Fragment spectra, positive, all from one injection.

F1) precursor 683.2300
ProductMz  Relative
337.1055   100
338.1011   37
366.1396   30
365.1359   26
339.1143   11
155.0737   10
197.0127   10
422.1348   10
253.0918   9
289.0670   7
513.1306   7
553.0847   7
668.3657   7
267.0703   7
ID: Formula candidates: C30H39N2O16+ 0.28. Retention time: 116 s.

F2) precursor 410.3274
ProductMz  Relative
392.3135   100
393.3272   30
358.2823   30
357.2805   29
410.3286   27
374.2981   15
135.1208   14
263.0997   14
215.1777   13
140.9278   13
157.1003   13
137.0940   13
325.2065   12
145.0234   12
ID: Tentative composition C24H44NO4+. Retention time: 249 s.

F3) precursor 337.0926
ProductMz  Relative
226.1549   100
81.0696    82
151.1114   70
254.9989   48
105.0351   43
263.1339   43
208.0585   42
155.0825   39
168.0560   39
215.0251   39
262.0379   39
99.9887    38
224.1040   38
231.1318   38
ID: By mass alone: 81.0696 C6H9+. Retention time: 266 s.

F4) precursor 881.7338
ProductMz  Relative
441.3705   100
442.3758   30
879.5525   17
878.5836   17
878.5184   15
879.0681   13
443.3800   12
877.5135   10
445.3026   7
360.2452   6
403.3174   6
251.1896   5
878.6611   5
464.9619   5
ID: Tentative composition C60H97O4+. This scan alone may not settle the call. Retention time: 482 s.

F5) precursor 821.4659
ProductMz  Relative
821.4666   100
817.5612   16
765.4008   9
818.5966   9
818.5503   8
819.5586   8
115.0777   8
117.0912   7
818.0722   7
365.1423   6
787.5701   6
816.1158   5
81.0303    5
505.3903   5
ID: Tentative composition C42H70NaO14+. Retention time: 521 s.

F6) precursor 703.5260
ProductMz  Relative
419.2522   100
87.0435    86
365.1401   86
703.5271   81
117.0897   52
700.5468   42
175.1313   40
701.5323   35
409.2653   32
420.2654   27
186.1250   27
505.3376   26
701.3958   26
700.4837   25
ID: Tentative composition C44H72NaO5+. Another ion of the same compound would help confirm this. Retention time: 625 s.

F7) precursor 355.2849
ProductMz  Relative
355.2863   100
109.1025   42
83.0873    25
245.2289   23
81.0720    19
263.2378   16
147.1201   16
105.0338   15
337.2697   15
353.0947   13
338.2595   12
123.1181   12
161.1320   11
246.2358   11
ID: Tentative composition C21H39O4+. Retention time: 331 s.

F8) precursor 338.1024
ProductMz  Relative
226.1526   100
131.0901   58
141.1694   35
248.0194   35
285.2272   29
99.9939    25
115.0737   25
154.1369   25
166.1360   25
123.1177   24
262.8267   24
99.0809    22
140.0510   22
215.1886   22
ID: By mass alone: 123.1177 C9H15+, 99.0809 C6H11O+. Retention time: 264 s.

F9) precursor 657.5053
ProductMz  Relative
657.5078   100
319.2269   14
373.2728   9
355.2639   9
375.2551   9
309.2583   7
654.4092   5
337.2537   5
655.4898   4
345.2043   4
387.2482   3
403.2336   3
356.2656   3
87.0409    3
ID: Not annotated. Retention time: 580 s.

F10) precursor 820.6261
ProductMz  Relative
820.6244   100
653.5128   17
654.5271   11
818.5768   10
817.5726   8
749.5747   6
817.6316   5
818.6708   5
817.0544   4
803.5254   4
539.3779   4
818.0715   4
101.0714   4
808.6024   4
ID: By mass alone: 101.0714 C4H9N2O+. Retention time: 613 s.

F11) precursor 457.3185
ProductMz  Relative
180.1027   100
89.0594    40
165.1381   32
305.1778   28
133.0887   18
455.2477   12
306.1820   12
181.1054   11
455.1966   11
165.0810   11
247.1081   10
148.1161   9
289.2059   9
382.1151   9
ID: By mass alone: 165.1381 C10H17N2+, 89.0594 C4H9O2+. Retention time: 213 s.

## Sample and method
Source: Homo sapiens
Mass spectrometer: maXis
Sample: material: feces
Study: Danone fermentation study
